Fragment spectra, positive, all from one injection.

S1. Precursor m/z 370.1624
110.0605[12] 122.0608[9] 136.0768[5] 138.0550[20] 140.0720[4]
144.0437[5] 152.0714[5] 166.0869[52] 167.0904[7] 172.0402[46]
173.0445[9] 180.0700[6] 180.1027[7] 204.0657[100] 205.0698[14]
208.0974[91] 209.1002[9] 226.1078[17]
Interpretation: By mass alone: 122.0608 C7H8NO+, 110.0605 C6H8NO+. Retention time: 255 s.

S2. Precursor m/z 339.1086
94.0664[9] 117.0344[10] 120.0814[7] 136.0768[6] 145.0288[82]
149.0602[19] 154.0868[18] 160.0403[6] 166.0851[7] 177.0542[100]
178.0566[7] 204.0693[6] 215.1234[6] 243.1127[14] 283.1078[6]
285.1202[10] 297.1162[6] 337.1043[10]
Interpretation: Tentative composition C16H19O8+. This spectrum alone may not be enough to confirm it. Retention time: 270 s.

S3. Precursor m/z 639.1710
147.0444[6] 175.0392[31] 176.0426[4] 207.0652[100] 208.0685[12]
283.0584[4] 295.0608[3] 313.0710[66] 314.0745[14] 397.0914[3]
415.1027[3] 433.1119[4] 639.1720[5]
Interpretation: [M+H]+ of C32H30O14; a weak lead is COc1cc(C=CC(=O)OC2C(c3c(O)cc4oc(-c5ccc(O)cc5)cc(=O)c4c3O)OC(CO)C(O)C2O)cc(OC)c1O or something close to it. Class: Flavonoids. Retention time: 283 s.
Ranked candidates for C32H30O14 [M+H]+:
- COc1cc(C=CC(=O)OC2C(c3c(O)cc4oc(-c5ccc(O)cc5)cc(=O)c4c3O)OC(CO)C(O)C2O)cc(OC)c1O 35%
- COc1cc(C=CC(=O)Oc2cc3oc(-c4ccc(O)cc4)cc(=O)c3c(O)c2C2OC(CO)C(O)C(O)C2O)cc(OC)c1O 4%
- COc1cc(C=CC(=O)OCC2OC(c3c(O)cc4oc(-c5ccc(O)cc5)cc(=O)c4c3O)C(O)C(O)C2O)cc(OC)c1O (in silico) 3%
- something else 58%
Fragment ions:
- 639.1720: C32H31O14+ precursor
- 313.0710: C17H13O6+
- 207.0652: C11H11O4+
- 175.0392: C10H7O3+
- 147.0444: C9H7O2+

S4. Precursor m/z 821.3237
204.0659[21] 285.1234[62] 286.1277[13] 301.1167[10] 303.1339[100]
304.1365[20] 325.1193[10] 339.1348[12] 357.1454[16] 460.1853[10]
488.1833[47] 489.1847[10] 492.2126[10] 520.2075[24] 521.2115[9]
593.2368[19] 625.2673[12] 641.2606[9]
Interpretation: Tentative composition C41H49N4O14+. Class: Tetrapyrroles and derivatives. Retention time: 268 s.
Fragment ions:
- 488.1833: C27H26N3O6+
- 460.1853: C23H28N2O8+•
- 357.1454: C19H21N2O5+
- 339.1348: C19H19N2O4+
- 325.1193: C18H17N2O4+
- 303.1339: C16H19N2O4+
- 285.1234: C16H17N2O3+
- 204.0659: C11H10NO3+

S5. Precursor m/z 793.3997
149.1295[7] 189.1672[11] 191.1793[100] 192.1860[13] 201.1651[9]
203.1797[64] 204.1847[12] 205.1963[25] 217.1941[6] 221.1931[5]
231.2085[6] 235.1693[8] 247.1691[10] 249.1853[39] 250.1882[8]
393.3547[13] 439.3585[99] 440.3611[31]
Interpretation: Tentative composition C41H61O15+. Retention time: 323 s.
Ranked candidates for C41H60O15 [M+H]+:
- Betavulgaroside II, CC1(C)CCC2(C(=O)O)CCC3(C)C(=CCC4C5(C)CCC(OC6OC(C(=O)O)C7OC(O)(C(=O)O)C(OCC(=O)O)OC7C6O)C(C)(C)C5CCC43C)C2C1 41%
- something else 59%
Fragment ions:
- 439.3585: C30H47O2+
- 393.3547: C29H45+
- 249.1853: C16H25O2+
- 247.1691: C16H23O2+
- 235.1693: C15H23O2+
- 205.1963: C15H25+
- 203.1797: C15H23+
- 201.1651: C15H21+
- 191.1793: C14H23+

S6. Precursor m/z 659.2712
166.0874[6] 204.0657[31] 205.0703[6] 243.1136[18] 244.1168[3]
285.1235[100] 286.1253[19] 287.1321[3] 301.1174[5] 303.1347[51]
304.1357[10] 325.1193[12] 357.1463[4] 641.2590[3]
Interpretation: Likely formula C35H38N4O9 ([M+H]+, ion C35H39N4O9+). Class: Tetrapyrroles and derivatives. Retention time: 295 s.
Ranked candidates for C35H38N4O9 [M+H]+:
- COC(=O)C1C(=O)c2c([nH]c(Cc3[nH]c(C=O)c(C)c3CCO)c2C)C1c1[nH]c(C=C2NC(=O)C(C3CO3)=C2C)c(C)c1CCC(=O)O (in silico) 20%
- something else 80%
Fragment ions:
- 357.1463: C19H21N2O5+
- 325.1193: C18H17N2O4+
- 303.1347: C16H19N2O4+
- 285.1235: C16H17N2O3+
- 243.1136: C14H15N2O2+
- 204.0657: C11H10NO3+
- 166.0874: C9H12NO2+

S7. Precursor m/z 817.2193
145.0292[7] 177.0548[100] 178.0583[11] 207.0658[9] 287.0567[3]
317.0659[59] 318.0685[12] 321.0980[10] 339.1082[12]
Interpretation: [M+H]+ of C38H40O20; a weak lead is COc1cc(C=CC(=O)OCC2OC(OC3C(Oc4c(-c5ccc(O)c(OC)c5)oc5cc(O)cc(O)c5c4=O)OC(CO)C(O)C3O)C(O)C(O)C2O)ccc1O or something close to it. Class: Flavonoids. Retention time: 258 s.
Ranked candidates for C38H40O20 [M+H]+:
- COc1cc(C=CC(=O)OCC2OC(OC3C(Oc4c(-c5ccc(O)c(OC)c5)oc5cc(O)cc(O)c5c4=O)OC(CO)C(O)C3O)C(O)C(O)C2O)ccc1O 17%
- COc1cc(C=CC(=O)OCC2OC(Oc3c(-c4ccc(O)c(OC)c4)oc4cc(O)cc(O)c4c3=O)C(OC3OC(CO)C(O)C(O)C3O)C(O)C2O)ccc1O (in silico) 3%
- COc1cc(C=CC(=O)OCC2OC(Oc3c(-c4ccc(O)c(OC)c4)oc4cc(OC5OC(CO)C(O)C(O)C5O)cc(O)c4c3=O)C(O)C(O)C2O)ccc1O (in silico) 3%
- something else 77%
Fragment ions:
- 339.1082: C16H19O8+
- 321.0980: C16H17O7+
- 317.0659: C16H13O7+
- 207.0658: C11H11O4+
- 177.0548: C10H9O3+
- 145.0292: C9H5O2+

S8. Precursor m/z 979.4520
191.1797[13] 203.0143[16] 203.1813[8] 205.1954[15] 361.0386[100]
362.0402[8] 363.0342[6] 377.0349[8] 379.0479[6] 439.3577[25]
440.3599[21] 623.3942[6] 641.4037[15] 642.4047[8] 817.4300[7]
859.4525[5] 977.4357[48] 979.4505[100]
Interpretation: Likely Betavulgaroside III, CC1(C)CCC2(C(=O)OC3OC(CO)C(O)C(O)C3O)CCC3(C)C(=CCC4C5(C)CCC(OC6OC(C(=O)O)C(O)C(OC(OCC(=O)O)C(O)C(=O)O)C6O)C(C)(C)C5CCC43C)C2C1 or a close isomer (C47H72O20, [M+Na]+). Class: Prenol lipids. Retention time: 329 s.
Ranked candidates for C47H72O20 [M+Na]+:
- Betavulgaroside III, CC1(C)CCC2(C(=O)OC3OC(CO)C(O)C(O)C3O)CCC3(C)C(=CCC4C5(C)CCC(OC6OC(C(=O)O)C(O)C(OC(OCC(=O)O)C(O)C(=O)O)C6O)C(C)(C)C5CCC43C)C2C1 77%
- something else 23%
Fragment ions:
- 979.4505: C47H72NaO20+ precursor
- 859.4525: C46H67O15+
- 641.4037: C36H58NaO8+
- 361.0386: C11H14NaO12+
- 205.1954: C15H25+
- 191.1797: C14H23+

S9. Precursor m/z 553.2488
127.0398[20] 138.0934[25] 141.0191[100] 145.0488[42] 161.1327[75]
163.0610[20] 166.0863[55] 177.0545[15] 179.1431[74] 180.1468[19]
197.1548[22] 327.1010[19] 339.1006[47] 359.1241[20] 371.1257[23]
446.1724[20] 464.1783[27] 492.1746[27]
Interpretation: By mass alone: 161.1327 C12H17+, 141.0191 C6H5O4+, 127.0398 C6H7O3+. Retention time: 255 s.

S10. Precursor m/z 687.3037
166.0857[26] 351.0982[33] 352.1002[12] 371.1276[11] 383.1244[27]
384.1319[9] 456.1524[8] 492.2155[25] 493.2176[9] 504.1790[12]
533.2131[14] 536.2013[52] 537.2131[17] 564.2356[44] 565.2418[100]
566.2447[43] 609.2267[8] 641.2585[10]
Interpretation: Likely formula C37H42N4O9 ([M+H]+, ion C37H43N4O9+). Class: Tetrapyrroles and derivatives. Retention time: 334 s.
Fragment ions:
- 609.2267: C35H33N2O8+ loss of C2H10N2O
- 565.2418: C30H35N3O8+•
- 564.2356: C30H34N3O8+
- 504.1790: C27H26N3O7+
- 492.2155: C27H30N3O6+
- 384.1319: C17H22NO9+
- 383.1244: C20H19N2O6+
- 351.0982: C19H15N2O5+
- 166.0857: C7H10N4O+•

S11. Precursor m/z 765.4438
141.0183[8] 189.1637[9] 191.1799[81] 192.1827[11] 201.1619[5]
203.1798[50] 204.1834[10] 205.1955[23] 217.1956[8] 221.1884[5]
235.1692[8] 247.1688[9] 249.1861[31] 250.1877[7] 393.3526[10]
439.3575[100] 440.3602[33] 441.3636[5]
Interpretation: [M+H]+ of C41H64O13; a weak lead is CC1(C)CCC2(C(=O)O)CCC3(C)C(=CCC4C5(C)CCC(OC6OC(C(=O)O)C(O)C(O)C6OC6OCC(O)C(O)C6O)C(C)(C)C5CCC43C)C2C1 or something close to it. Class: Prenol lipids. Retention time: 325 s.
Ranked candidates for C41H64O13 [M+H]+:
- Momordin Ic, CC1(C)CCC2(C(=O)O)CCC3(C)C(=CCC4C5(C)CCC(OC6OC(C(=O)O)C(O)C(OC7OCC(O)C(O)C7O)C6O)C(C)(C)C5CCC43C)C2C1 26%
- Narcissiflorine, CC1(C)CCC2(C(=O)O)CCC3(C)C(=CCC4C5(C)CCC(OC6OC(C(=O)O)C(OC7OC(CO)C(O)C7O)C(O)C6O)C(C)(C)C5CCC43C)C2C1 22%
- CC1(C)CCC2(C(=O)O)CCC3(C)C(=CCC4C5(C)CCC(OC6OC(C(=O)O)C(O)C(O)C6OC6OCC(O)C(O)C6O)C(C)(C)C5CCC43C)C2C1 5%
- something else 47%
Fragment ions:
- 439.3575: C30H47O2+
- 393.3526: C29H45+
- 249.1861: C16H25O2+
- 235.1692: C15H23O2+
- 217.1956: C16H25+
- 205.1955: C15H25+
- 203.1798: C15H23+
- 191.1799: C14H23+
- 189.1637: C14H21+
- 141.0183: C6H5O4+

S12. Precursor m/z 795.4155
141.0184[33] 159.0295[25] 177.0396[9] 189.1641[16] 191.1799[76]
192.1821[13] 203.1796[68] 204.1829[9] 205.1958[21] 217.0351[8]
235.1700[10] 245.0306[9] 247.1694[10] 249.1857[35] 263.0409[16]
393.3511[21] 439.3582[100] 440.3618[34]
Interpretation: [M+H]+ of C41H62O15; a weak lead is Betavulgaroside IV, CC1(C)CCC2(C(=O)O)CCC3(C)C(=CCC4C5(C)CCC(OC6OC(C(=O)O)C(O)C(OC(OCC(=O)O)C(O)C(=O)O)C6O)C(C)(C)C5CCC43C)C2C1 or something close to it. Retention time: 328 s.
Ranked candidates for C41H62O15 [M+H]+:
- Betavulgaroside IV, CC1(C)CCC2(C(=O)O)CCC3(C)C(=CCC4C5(C)CCC(OC6OC(C(=O)O)C(O)C(OC(OCC(=O)O)C(O)C(=O)O)C6O)C(C)(C)C5CCC43C)C2C1 69%
- something else 31%
Fragment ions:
- 439.3582: C30H47O2+
- 393.3511: C29H45+
- 263.0409: C9H11O9+
- 249.1857: C16H25O2+
- 247.1694: C16H23O2+
- 245.0306: C9H9O8+
- 235.1700: C15H23O2+
- 217.0351: C8H9O7+
- 205.1958: C15H25+
- 203.1796: C15H23+
- 191.1799: C14H23+
- 189.1641: C14H21+
- 177.0396: C6H9O6+
- 159.0295: C6H7O5+
- 141.0184: C6H5O4+

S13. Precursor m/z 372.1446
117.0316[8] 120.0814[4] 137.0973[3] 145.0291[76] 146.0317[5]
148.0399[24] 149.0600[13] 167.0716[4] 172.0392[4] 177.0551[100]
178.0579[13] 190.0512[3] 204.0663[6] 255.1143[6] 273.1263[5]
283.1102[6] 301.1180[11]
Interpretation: Likely formula C20H21NO6 ([M+H]+, ion C20H22NO6+). Retention time: 238 s.
Fragment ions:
- 204.0663: C11H10NO3+
- 177.0551: C10H9O3+
- 172.0392: C10H6NO2+
- 167.0716: C9H11O3+
- 149.0600: C9H9O2+
- 148.0399: C8H6NO2+
- 145.0291: C9H5O2+

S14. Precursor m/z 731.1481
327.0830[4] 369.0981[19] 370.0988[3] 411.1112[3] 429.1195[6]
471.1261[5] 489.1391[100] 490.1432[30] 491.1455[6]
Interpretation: Tentative composition C28H36NaO19S+. Retention time: 242 s.

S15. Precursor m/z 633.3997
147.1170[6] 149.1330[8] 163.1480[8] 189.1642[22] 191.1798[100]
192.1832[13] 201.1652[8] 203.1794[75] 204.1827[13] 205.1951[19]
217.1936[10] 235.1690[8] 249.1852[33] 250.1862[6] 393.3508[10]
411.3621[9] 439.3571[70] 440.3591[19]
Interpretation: Likely Calenduloside E, CC1(C)CCC2(C(=O)O)CCC3(C)C(=CCC4C5(C)CCC(OC6OC(C(=O)O)C(O)C(O)C6O)C(C)(C)C5CCC43C)C2C1 or a close isomer (C36H56O9, [M+H]+). Class: Prenol lipids. Retention time: 325 s.
Ranked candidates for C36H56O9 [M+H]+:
- Calenduloside E, CC1(C)CCC2(C(=O)O)CCC3(C)C(=CCC4C5(C)CCC(OC6OC(C(=O)O)C(O)C(O)C6O)C(C)(C)C5CCC43C)C2C1 79%
- CC1CCC2(C(=O)O)CCC3(C)C(=CCC4C5(C)CCC(OC(=O)C(O)C(O)C(O)C(O)C=O)C(C)(C)C5CCC43C)C2C1C 4%
- something else 17%
Fragment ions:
- 439.3571: C30H47O2+
- 411.3621: C29H47O+
- 249.1852: C16H25O2+
- 235.1690: C15H23O2+
- 205.1951: C15H25+
- 203.1794: C15H23+
- 201.1652: C15H21+
- 191.1798: C14H23+
- 189.1642: C14H21+
- 163.1480: C12H19+
- 149.1330: C11H17+
- 147.1170: C11H15+

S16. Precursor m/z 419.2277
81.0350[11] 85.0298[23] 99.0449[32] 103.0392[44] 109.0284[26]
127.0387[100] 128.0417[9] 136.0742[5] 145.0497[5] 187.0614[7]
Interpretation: Tentative composition C20H35O9+. Retention time: 302 s.
Ranked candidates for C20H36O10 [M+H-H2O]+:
- CCCCCC(CC)OC1OC(COC(=O)CC(C)(O)CC(=O)O)C(O)C(O)C1O 24%
- something else 76%
Fragment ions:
- 187.0614: C8H11O5+
- 145.0497: C6H9O4+
- 127.0387: C6H7O3+
- 109.0284: C6H5O2+
- 103.0392: C4H7O3+
- 99.0449: C5H7O2+

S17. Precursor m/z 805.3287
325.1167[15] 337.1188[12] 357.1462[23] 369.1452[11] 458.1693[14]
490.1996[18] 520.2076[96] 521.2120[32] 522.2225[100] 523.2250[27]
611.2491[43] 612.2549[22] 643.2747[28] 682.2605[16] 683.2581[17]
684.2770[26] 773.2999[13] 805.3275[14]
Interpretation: Likely formula C41H48N4O13 ([M+H]+, ion C41H49N4O13+). Class: Tetrapyrroles and derivatives. Retention time: 274 s.
Fragment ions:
- 805.3275: C41H49N4O13+ precursor
- 684.2770: C34H42N3O12+
- 683.2581: C33H39N4O12+
- 682.2605: C34H40N3O12+
- 643.2747: C34H43O12+
- 490.1996: C27H28N3O6+
- 369.1452: C20H21N2O5+
- 357.1462: C19H21N2O5+
- 337.1188: C19H17N2O4+

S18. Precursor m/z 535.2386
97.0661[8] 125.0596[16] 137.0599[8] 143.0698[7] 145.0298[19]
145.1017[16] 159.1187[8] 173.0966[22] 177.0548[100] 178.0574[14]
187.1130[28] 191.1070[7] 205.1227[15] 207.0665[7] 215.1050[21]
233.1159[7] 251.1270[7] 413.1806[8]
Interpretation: By mass alone: 145.1017 C11H13+. Retention time: 237 s.

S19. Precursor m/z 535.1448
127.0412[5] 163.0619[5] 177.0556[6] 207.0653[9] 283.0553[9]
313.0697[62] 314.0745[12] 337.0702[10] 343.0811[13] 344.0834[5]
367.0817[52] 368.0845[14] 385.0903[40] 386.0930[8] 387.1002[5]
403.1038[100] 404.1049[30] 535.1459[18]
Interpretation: Likely formula C25H26O13 ([M+H]+, ion C25H27O13+). Retention time: 240 s.

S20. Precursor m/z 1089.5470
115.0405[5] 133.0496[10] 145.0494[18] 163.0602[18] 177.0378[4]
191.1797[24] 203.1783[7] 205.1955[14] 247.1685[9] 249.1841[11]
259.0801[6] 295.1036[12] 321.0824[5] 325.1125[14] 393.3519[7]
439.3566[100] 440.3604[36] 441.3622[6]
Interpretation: [M+H]+ of C53H84O23; a weak lead is Stipuleanoside r2, CC1(C)CCC2(C(=O)OC3OC(CO)C(O)C(O)C3O)CCC3(C)C(=CCC4C5(C)CCC(OC6OC(C(=O)O)C(OC7OC(CO)C(O)C7O)C(OC7OC(CO)C(O)C(O)C7O)C6O)C(C)(C)C5CCC43C)C2C1 or something close to it. Class: Prenol lipids. Retention time: 318 s.
Ranked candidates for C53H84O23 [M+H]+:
- CC1(C)CCC2(C(=O)OC3OC(CO)C(O)C(O)C3O)CCC3(C)C(=CCC4C5(C)CCC(OC6OC(C(=O)O)C(O)C(OC7OC(CO)C(O)C(O)C7O)C6OC6OC(CO)C(O)C6O)C(C)(C)C5CCC43C)C2C1 23%
- CC1(C)CCC2(C(=O)OC3OC(CO)C(O)C(O)C3O)CCC3(C)C(=CCC4C5(C)CCC(OC6OC(C(=O)O)C(O)C(O)C6OC6OC(CO)C(O)C(O)C6OC6OCC(O)C(O)C6O)C(C)(C)C5CCC43C)C2C1 8%
- Kalopanax-Saponin F, CC1(C)CCC2(C(=O)OC3OC(CO)C(O)C(O)C3O)CCC3(C)C(=CCC4C5(C)CCC(OC6OC(C(=O)O)C(O)C(OC7OC(CO)C(O)C(O)C7O)C6OC6OCC(O)C(O)C6O)C(C)(C)C5CCC43C)C2C1 8%
- Stipuleanoside r2, CC1(C)CCC2(C(=O)OC3OC(CO)C(O)C(O)C3O)CCC3(C)C(=CCC4C5(C)CCC(OC6OC(C(=O)O)C(OC7OC(CO)C(O)C7O)C(OC7OC(CO)C(O)C(O)C7O)C6O)C(C)(C)C5CCC43C)C2C1 7%
- Tarasaponin IV, CC1(C)CCC2(C(=O)OC3OC(CO)C(O)C(O)C3O)CCC3(C)C(=CCC4C5(C)CCC(OC6OC(C(=O)O)C(OC7OC(CO)C(O)C7O)C(O)C6OC6OC(CO)C(O)C(O)C6O)C(C)(C)C5CCC43C)C2C1 7%
- something else 47%
Fragment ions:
- 439.3566: C30H47O2+
- 393.3519: C29H45+
- 325.1125: C12H21O10+
- 321.0824: C12H17O10+
- 295.1036: C11H19O9+
- 205.1955: C15H25+
- 191.1797: C14H23+
- 163.0602: C6H11O5+
- 145.0494: C6H9O4+
- 133.0496: C5H9O4+

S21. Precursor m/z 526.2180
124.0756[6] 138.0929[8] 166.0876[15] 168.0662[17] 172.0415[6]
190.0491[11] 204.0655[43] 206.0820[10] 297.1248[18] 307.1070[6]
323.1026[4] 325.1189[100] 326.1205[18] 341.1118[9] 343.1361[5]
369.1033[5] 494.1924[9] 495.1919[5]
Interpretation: Likely formula C27H31N3O8 ([M+H]+, ion C27H32N3O8+). Retention time: 243 s.
Fragment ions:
- 494.1924: C26H28N3O7+ loss of CH4O
- 325.1189: C18H17N2O4+
- 323.1026: C18H15N2O4+
- 297.1248: C17H17N2O3+
- 206.0820: C11H12NO3+
- 204.0655: C11H10NO3+
- 168.0662: C8H10NO3+
- 166.0876: C9H12NO2+
- 124.0756: C7H10NO+

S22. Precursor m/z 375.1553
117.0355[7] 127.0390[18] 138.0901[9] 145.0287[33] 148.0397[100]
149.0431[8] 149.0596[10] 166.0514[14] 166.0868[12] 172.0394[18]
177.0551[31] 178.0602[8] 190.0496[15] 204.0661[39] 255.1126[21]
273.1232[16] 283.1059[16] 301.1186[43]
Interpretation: Tentative composition C19H23N2O6+. Retention time: 238 s.
Ranked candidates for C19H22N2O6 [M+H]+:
- CCOC(=O)c1c(Cc2[nH]c(C=O)c(C)c2OC(=O)CC)[nH]c(C=O)c1C 31%
- something else 69%
Fragment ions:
- 301.1186: C16H17N2O4+ loss of C3H6O2
- 283.1059: C13H17NO6+•
- 273.1232: C15H17N2O3+
- 255.1126: C15H15N2O2+
- 204.0661: C11H10NO3+
- 190.0496: C10H8NO3+
- 177.0551: C10H9O3+
- 172.0394: C10H6NO2+
- 166.0868: C9H12NO2+
- 166.0514: C8H8NO3+
- 149.0596: C9H9O2+
- 148.0397: C8H6NO2+
- 145.0287: C9H5O2+
- 127.0390: C6H7O3+

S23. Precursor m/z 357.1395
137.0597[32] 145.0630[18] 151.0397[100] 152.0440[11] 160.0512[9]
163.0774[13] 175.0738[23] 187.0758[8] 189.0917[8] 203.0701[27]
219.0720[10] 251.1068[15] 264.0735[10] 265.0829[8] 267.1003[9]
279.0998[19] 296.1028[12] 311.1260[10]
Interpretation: No annotation. Retention time: 286 s.

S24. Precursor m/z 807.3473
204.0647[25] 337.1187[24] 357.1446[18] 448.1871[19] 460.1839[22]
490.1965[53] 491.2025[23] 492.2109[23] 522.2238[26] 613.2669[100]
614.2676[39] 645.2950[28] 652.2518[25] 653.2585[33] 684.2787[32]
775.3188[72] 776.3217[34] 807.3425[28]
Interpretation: [M+H]+ of C41H50N4O13; a weak lead is C=CC1=C(C)C(Cc2[nH]c(C3c4[nH]c(Cc5[nH]c(C=O)c(C)c5CCOC5OC(CO)C(O)C(O)C5O)c(C)c4C(=O)C3C(=O)OC)c(CCC(=O)O)c2C)NC1=O or something close to it. Class: Tetrapyrroles and derivatives. Retention time: 284 s.
Ranked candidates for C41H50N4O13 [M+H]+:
- C=CC1=C(C)C(Cc2[nH]c(C3c4[nH]c(Cc5[nH]c(C=O)c(C)c5CCOC5OC(CO)C(O)C(O)C5O)c(C)c4C(=O)C3C(=O)OC)c(CCC(=O)O)c2C)NC1=O 62%
- something else 38%
Fragment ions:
- 807.3425: C41H51N4O13+ precursor
- 775.3188: C40H47N4O12+ loss of CH4O
- 684.2787: C34H42N3O12+
- 653.2585: C35H41O12+
- 652.2518: C33H38N3O11+
- 645.2950: C35H41N4O8+
- 522.2238: C28H32N3O7+
- 492.2109: C21H34NO12+
- 490.1965: C24H30N2O9+•
- 460.1839: C20H30NO11+
- 448.1871: C25H26N3O5+
- 357.1446: C19H21N2O5+
- 337.1187: C19H17N2O4+
- 204.0647: C9H8N4O2+•

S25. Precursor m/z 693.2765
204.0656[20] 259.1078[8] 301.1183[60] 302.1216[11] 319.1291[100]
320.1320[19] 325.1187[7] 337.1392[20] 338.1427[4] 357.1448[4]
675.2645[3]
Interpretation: Likely formula C35H40N4O11 ([M+H]+, ion C35H41N4O11+). Class: Tetrapyrroles and derivatives. Retention time: 246 s.
Ranked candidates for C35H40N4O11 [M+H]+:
- COC(=O)C1C(=O)c2c([nH]c(Cc3[nH]c(C=O)c(C)c3CCO)c2C)C1c1[nH]c(C=C2NC(=O)C(C(O)CO)=C2CO)c(C)c1CCC(=O)O (in silico) 11%
- something else 89%
Fragment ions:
- 337.1392: C16H21N2O6+
- 325.1187: C18H17N2O4+
- 319.1291: C16H19N2O5+
- 301.1183: C16H17N2O4+
- 259.1078: C14H15N2O3+
- 204.0656: C11H10NO3+

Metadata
Source given for the study: food metagenome
Acquired on: maXis
Preparation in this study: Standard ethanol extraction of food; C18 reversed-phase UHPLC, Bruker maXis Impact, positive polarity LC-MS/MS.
Material: food
Extract: ethanol
Method: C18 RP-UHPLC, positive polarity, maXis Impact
Food item: Greens with beets
Data set: GFOP - Food - Plate9 complex
Repository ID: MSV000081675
